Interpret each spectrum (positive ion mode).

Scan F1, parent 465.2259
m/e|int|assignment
133.064|61.7|C9H9O+
231.101|23.9|C14H15O3+
249.110|100.0|
291.158|15.3|
309.168|15.2|
335.131|17.6|
367.271|10.5|
405.166|23.3|C23H26NaO5+ (C3H8O lost)
460.271|14.7|
465.225|62.6|precursor
Result: C26H34NaO6+; most likely C26H34O6 as [M+Na]+. No structure assigned. Another ion of the same compound would help confirm this. Confidence 0.76. Observed at 1.3 min.

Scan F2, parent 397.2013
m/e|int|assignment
119.085|21.1|C9H11+
133.065|16.7|C9H9O+
135.080|33.8|C9H11O+
149.023|6.3|C8H5O3+
149.095|5.0|C10H13O+
199.111|5.5|C14H15O+ (C10H14O4 lost)
207.101|28.8|C12H15O3+ (C12H14O2 lost)
263.127|24.9|C15H19O4+ (C9H10O lost)
301.142|41.3|C18H21O4+ (C6H8O lost)
397.201|100.0|precursor
Result: Tentative composition C24H29O5+. Confidence 0.58. Observed at 1.2 min.
Structure candidates for C24H30O6 [M+H-H2O]+, most likely first: 0.10 Dimethyldibenzylidene sorbitol, Cc1ccc(C2OC3COC(c4ccc(C)c(C)c4)OC3C(C(O)CO)O2)cc1C; 0.03 Cc1cc(C)cc(C2OC3COC(c4cc(C)cc(C)c4)OC3C(C(O)CO)O2)c1; 0.87 something else

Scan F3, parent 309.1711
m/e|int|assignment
59.053|15.6|
119.084|7.8|C9H11+ (C9H10N4O lost)
127.073|10.9|
131.083|8.3|
133.064|100.0|C9H9O+ (C9H12N4 lost)
159.123|7.6|C6H15N4O+ (C12H6 lost)
175.129|8.5|
231.098|24.0|
249.109|11.7|
292.263|8.3|
Result: Tentative composition C18H21N4O+. Confidence 0.59. Observed at 1.3 min.

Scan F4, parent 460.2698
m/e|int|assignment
133.064|100.0|C9H9O+
231.100|16.5|C14H15O3+
233.114|8.7|
249.111|90.9|C14H17O4+
291.161|11.1|
309.167|22.3|
335.128|18.8|
367.268|15.2|
384.331|12.4|
460.269|9.5|precursor
Result: C26H38NO6+; most likely C26H34O6 as [M+NH4]+. No structure assigned. Confidence 0.80. Observed at 1.3 min.

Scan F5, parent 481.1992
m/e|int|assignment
231.100|8.0|
249.111|41.4|C14H17O4+
291.155|5.6|
367.270|6.4|
384.332|5.5|
405.168|22.9|C20H30KO6+ (C6H4 lost)
460.270|7.1|
465.223|41.7|
465.270|4.7|
481.196|100.0|precursor
Result: C26H34KO6+; most likely C26H34O6 as [M+K]+. No structure assigned. Another ion of the same compound would help confirm this. Confidence 0.74. Observed at 1.3 min.

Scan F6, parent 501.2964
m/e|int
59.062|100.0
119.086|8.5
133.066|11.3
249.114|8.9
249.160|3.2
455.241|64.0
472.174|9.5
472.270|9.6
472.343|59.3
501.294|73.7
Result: Tentative composition C28H41N2O6+. Another ion of the same compound would help confirm this. Much of the strong signal is not assigned to this ion. Observed at 1.2 min.

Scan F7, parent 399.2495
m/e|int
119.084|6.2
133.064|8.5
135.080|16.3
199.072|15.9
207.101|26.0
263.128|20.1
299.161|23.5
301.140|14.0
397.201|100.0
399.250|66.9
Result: Tentative composition C18H40O7P+. A better scan would help confirm this. Observed at 1.2 min.

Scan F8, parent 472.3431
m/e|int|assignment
119.085|100.0|C9H11+
133.064|73.2|C9H9O+
135.079|4.7|
143.083|4.5|
247.227|5.3|C14H31O3+
249.115|16.1|
249.169|14.0|
263.131|5.5|
455.243|64.1|
472.345|47.5|precursor
Result: Tentative composition C22H51NO7P+. May be an in-source fragment. Confidence 0.58. Observed at 1.2 min.

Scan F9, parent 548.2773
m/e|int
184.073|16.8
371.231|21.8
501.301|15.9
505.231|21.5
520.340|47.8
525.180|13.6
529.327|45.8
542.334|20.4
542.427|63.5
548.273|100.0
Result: Tentative composition C27H44NNaO7P+. Another ion of the same compound would help confirm this. Much of the strong signal is not assigned to this ion. Observed at 1.3 min.

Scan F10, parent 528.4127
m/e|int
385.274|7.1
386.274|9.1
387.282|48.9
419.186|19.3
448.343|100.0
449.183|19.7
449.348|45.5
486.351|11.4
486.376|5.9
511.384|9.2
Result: No formula scored well. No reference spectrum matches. Observed at 1.2 min.

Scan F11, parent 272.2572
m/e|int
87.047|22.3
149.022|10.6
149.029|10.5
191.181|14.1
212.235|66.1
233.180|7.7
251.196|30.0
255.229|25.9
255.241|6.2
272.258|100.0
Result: Tentative composition C16H34NO2+. A better scan would help confirm this. Observed at 1.2 min.

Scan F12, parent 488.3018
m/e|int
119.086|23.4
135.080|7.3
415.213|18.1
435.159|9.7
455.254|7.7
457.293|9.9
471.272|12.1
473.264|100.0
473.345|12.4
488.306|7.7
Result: Losses from the precursor: NH3 to 471.272. Small ions: 119.086 C9H11+. No formula scored well. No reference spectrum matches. Observed at 1.2 min.

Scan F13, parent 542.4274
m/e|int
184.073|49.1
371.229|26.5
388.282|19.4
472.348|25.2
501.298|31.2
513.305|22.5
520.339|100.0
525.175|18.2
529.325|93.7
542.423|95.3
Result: No formula scored well. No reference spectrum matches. Observed at 1.3 min.

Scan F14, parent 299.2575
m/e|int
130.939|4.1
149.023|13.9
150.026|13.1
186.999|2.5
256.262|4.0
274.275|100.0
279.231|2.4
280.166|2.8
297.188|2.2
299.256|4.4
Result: Tentative composition C18H35O3+. A better scan would help confirm this. Much of the strong signal is not assigned to this ion. Observed at 1.2 min.

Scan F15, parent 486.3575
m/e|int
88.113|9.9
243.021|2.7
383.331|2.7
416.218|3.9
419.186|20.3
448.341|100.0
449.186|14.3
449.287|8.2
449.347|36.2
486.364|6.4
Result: Formula candidates: C30H48NO4+ 0.51. If C30H48NO4+: assigned ions: 448.341 C27H46NO4+, 88.113 C5H14N+. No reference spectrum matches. Observed at 1.2 min.

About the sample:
Source: Mus musculus
Run details: time: 1 year old; material: retinal tissue; sex: female; method: QTOF positive mode; genotype: ABCA1/ABCG1 double knockout, macrophage specific (LysM Cre)
Data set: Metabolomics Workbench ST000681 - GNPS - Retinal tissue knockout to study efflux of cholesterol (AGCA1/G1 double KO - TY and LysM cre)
